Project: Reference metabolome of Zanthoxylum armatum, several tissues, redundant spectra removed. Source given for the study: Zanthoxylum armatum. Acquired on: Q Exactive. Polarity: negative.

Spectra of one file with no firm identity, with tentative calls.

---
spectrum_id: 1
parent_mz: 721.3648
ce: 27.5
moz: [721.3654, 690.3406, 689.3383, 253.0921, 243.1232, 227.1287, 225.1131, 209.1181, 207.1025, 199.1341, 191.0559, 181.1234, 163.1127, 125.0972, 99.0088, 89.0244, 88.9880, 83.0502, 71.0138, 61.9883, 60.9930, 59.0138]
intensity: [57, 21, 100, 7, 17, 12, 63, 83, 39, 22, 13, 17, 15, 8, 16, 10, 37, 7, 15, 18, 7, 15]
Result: Best ion formula, uncertain: C34H57O16-. (p = 0.81).
Peaks:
721.3654 = C34H57O16- (precursor)
689.3383 = C33H53O15-
227.1287 = C12H19O4-
225.1131 = C12H17O4-
209.1181 = C12H17O3-
207.1025 = C12H15O3-
199.1341 = C11H19O3-
191.0559 = C7H11O6-
181.1234 = C11H17O2-
163.1127 = C11H15O-
125.0972 = C8H13O-
99.0088 = C4H3O3-
89.0244 = C3H5O3-
88.9880 = C2HO4-
83.0502 = C5H7O-
71.0138 = C3H3O2-
60.9930 = CHO3-
59.0138 = C2H3O2-

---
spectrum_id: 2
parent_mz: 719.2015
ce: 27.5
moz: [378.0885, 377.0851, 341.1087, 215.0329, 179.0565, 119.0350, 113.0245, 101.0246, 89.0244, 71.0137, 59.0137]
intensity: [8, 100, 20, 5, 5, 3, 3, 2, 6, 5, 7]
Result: Low-mass fragments fit 89.0244 C3H5O3-, 59.0137 C2H3O2-. Ranked ion formulas (unconfirmed): C23H44O23P- 0.48.

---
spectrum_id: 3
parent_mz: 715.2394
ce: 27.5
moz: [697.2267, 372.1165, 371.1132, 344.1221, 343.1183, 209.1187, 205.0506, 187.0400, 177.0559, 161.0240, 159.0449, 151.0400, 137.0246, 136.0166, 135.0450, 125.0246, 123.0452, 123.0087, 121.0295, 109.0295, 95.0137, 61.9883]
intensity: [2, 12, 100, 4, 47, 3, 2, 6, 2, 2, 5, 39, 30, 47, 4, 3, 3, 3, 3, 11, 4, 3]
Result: Low-mass fragments fit 151.0400 C8H7O3-, 109.0295 C6H5O2-.

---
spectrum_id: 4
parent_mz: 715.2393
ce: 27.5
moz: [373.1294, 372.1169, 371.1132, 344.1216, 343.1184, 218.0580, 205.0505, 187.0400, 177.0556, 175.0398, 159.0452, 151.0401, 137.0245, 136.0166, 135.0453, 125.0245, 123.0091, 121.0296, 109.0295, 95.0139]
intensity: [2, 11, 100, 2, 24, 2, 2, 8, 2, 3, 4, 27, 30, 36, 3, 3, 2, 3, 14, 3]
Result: Low-mass fragments fit 151.0401 C8H7O3-, 109.0295 C6H5O2-.

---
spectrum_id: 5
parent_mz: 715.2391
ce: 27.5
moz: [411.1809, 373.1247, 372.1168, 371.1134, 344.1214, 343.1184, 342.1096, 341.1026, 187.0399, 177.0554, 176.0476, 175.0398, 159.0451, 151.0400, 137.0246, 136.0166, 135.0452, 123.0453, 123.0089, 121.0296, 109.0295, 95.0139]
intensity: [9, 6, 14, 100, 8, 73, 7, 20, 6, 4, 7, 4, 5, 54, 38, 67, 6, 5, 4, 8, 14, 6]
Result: Low-mass fragments fit 151.0400 C8H7O3-, 109.0295 C6H5O2-, 95.0139 C5H3O2-.

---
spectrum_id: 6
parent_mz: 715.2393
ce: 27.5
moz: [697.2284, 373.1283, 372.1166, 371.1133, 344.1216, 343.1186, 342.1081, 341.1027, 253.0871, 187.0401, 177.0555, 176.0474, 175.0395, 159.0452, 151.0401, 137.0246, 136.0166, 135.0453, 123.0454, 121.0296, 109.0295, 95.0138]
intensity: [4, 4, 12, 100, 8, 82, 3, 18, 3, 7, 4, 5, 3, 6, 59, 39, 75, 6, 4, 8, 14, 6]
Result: Low-mass fragments fit 109.0295 C6H5O2-, 95.0138 C5H3O2-.

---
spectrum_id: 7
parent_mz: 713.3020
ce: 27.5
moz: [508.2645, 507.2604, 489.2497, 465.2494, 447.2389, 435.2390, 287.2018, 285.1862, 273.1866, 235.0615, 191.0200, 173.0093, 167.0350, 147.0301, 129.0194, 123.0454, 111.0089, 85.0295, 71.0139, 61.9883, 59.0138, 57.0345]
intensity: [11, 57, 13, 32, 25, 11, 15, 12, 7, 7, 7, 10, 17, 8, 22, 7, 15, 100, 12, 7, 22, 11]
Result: Ion C34H49O16-, likely [M-H]- of C34H50O16; structure open. (p = 0.83).
Peaks:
507.2604 = C27H39O9-
489.2497 = C27H37O8-
465.2494 = C25H37O8-
447.2389 = C25H35O7-
435.2390 = C24H35O7-
287.2018 = C19H27O2-
285.1862 = C19H25O2-
273.1866 = C18H25O2-
235.0615 = C12H11O5-
191.0200 = C6H7O7-
173.0093 = C6H5O6-
167.0350 = C8H7O4-
147.0301 = C5H7O5-
129.0194 = C5H5O4-
123.0454 = C7H7O2-
111.0089 = C5H3O3-
85.0295 = C4H5O2-
71.0139 = C3H3O2-
59.0138 = C2H3O2-
57.0345 = C3H5O-

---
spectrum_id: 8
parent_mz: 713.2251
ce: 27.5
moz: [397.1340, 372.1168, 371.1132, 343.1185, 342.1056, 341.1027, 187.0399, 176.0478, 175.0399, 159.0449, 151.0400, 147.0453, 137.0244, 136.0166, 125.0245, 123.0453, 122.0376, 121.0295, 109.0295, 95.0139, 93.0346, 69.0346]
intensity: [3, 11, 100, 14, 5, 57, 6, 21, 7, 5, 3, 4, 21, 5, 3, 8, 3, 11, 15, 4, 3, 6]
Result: Low-mass fragments fit 123.0453 C7H7O2-, 109.0295 C6H5O2-, 69.0346 C4H5O-.

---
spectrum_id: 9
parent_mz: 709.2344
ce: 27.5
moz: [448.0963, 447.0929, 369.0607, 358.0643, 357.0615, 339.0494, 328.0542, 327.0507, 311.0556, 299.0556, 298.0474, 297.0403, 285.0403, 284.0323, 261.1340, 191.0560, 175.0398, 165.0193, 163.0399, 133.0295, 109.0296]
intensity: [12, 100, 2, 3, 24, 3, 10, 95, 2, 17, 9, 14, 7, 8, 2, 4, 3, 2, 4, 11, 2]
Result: Best ion formula, uncertain: C33H41O17-. (p = 0.56).
Peaks:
447.0929 = C21H19O11-
357.0615 = C18H13O8-
327.0507 = C17H11O7-
297.0403 = C16H9O6-
285.0403 = C15H9O6-
133.0295 = C8H5O2-

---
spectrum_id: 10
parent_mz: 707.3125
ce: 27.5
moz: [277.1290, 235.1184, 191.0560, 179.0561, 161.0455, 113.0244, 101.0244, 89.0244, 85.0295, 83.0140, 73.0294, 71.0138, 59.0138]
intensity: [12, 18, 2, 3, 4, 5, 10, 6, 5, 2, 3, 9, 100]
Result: Best ion formula, uncertain: C32H51O17-. (p = 0.83).
Peaks:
277.1290 = C12H21O7-
235.1184 = C10H19O6-
161.0455 = C6H9O5-
113.0244 = C5H5O3-
101.0244 = C4H5O3-
89.0244 = C3H5O3-
85.0295 = C4H5O2-
71.0138 = C3H3O2-
59.0138 = C2H3O2-

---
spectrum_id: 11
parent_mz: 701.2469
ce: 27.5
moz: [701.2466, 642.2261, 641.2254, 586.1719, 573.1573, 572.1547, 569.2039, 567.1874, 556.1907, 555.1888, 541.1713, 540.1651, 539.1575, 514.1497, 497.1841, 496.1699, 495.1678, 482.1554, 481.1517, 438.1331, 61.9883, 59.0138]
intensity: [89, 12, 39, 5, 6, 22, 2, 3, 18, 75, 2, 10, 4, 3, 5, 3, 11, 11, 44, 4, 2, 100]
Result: Mass differences fit C2H4O2 to 641.2254, C6H10O4 to 555.1888. Ranked ion formulas (unconfirmed): C33H38FN4O12- 0.81. Top candidate: [M-H]- of C33H39FN4O12. Under C33H38FN4O12-: peaks explained: 572.1547 C26H26N3O12-, 59.0138 C2H3O2-.

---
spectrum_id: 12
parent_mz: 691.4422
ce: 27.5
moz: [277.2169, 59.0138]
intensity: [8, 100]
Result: Best ion formula, uncertain: C39H63O10-. (p = 0.82).
Peaks:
59.0138 = C2H3O2-

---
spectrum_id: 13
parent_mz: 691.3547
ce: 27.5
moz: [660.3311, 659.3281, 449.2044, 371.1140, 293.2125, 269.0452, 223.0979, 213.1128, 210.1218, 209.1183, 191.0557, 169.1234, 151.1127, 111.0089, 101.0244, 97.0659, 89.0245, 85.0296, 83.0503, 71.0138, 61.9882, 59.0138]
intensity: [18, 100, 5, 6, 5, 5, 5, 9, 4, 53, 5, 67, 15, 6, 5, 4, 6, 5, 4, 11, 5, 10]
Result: Tentatively the lipid MGDG 24:3;O5 (C33H56O15, [M-H]-). (p = 0.55).
Peaks:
659.3281 = C32H51O14-
449.2044 = C20H33O11-
371.1140 = C20H19O7-
293.2125 = C18H29O3-
223.0979 = C12H15O4-
209.1183 = C12H17O3-
191.0557 = C7H11O6-
169.1234 = C10H17O2-
151.1127 = C10H15O-
111.0089 = C5H3O3-
101.0244 = C4H5O3-
97.0659 = C6H9O-
89.0245 = C3H5O3-
85.0296 = C4H5O2-
83.0503 = C5H7O-
71.0138 = C3H3O2-
59.0138 = C2H3O2-

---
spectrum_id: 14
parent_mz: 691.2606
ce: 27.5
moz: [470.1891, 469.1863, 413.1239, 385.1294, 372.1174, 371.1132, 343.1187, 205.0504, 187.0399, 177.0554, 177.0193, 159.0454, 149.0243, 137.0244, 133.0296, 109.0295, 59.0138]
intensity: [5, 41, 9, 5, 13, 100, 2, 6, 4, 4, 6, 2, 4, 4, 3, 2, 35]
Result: Best ion formula, uncertain: C34H43O15-.

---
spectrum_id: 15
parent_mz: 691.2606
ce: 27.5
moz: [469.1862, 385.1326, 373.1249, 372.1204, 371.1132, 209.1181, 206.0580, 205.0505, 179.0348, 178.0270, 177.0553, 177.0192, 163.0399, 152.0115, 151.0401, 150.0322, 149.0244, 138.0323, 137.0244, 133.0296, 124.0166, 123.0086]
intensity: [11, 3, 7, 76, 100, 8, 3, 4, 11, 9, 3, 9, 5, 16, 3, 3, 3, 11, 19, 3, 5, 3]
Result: Best ion formula, uncertain: C34H43O15-.

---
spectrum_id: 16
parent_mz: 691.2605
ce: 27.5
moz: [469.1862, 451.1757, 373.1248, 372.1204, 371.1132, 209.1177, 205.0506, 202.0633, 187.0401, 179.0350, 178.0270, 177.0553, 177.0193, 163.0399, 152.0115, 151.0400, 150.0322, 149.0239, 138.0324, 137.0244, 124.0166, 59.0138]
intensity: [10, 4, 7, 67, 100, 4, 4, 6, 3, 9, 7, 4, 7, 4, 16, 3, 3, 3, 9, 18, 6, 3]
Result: Best ion formula, uncertain: C34H43O15-.

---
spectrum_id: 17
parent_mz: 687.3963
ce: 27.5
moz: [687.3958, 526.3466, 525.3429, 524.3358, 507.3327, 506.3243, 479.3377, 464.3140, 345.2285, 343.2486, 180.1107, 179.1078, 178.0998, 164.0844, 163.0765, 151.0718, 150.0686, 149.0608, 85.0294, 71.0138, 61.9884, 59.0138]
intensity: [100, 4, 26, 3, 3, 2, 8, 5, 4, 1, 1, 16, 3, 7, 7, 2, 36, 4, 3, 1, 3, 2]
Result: Mass differences fit C6H10O5 to 525.3429. Low-mass fragments fit 85.0294 C4H5O2-, 59.0138 C2H3O2-.

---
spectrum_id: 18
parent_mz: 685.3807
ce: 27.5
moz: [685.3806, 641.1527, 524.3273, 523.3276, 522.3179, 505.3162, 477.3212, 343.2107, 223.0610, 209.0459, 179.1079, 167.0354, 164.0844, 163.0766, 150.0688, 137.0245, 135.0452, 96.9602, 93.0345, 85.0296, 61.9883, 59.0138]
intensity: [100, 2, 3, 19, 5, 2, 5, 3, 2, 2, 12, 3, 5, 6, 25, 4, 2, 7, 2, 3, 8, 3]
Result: Best ion formula, uncertain: C35H57O13-. (p = 0.81).
Peaks:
685.3806 = C35H57O13- (precursor)
523.3276 = C29H47O8-
223.0610 = C11H11O5-
209.0459 = C10H9O5-
179.1079 = C11H15O2-
167.0354 = C8H7O4-
164.0844 = C10H12O2-•
163.0766 = C10H11O2-
150.0688 = C9H10O2-•
137.0245 = C7H5O3-
135.0452 = C8H7O2-
93.0345 = C6H5O-
85.0296 = C4H5O2-
59.0138 = C2H3O2-

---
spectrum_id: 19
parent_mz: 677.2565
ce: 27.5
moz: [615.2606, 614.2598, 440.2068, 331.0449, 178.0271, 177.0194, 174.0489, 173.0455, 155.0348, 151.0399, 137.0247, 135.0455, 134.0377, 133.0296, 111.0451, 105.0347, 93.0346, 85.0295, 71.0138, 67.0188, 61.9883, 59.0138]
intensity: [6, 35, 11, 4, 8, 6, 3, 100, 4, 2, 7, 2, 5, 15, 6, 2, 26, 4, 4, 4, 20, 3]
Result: Low-mass fragments fit 111.0451 C6H7O2-, 93.0346 C6H5O-. Commonly read as 93.0346 (phenolate), though other structures fit.

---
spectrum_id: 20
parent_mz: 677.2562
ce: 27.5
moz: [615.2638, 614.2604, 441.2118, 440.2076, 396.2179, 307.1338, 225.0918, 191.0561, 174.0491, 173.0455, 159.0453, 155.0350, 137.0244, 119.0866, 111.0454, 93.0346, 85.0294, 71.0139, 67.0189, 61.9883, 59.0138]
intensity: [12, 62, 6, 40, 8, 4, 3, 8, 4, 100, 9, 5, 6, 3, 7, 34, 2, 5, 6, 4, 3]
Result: Low-mass fragments fit 111.0454 C6H7O2-, 93.0346 C6H5O-, 71.0139 C3H3O2-, 67.0189 C4H3O-. Commonly read as 93.0346 (phenolate), though other structures fit.

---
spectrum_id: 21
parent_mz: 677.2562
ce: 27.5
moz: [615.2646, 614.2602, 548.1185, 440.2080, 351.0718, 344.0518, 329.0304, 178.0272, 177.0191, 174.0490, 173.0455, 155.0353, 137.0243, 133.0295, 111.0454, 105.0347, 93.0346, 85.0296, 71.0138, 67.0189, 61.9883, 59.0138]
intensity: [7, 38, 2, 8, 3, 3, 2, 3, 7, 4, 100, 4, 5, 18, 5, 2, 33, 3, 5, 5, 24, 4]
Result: Low-mass fragments fit 111.0454 C6H7O2-, 93.0346 C6H5O-. Commonly read as 93.0346 (phenolate), though other structures fit.

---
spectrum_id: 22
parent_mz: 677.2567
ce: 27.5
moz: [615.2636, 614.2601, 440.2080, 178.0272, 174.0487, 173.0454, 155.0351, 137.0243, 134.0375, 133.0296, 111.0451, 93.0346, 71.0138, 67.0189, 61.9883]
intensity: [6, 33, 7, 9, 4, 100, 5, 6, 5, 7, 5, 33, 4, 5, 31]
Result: Low-mass fragments fit 137.0243 C7H5O3-, 93.0346 C6H5O-, 67.0189 C4H3O-. Commonly read as 93.0346 (phenolate), though other structures fit. Ranked ion formulas (unconfirmed): C32H41N2O14- 0.46.
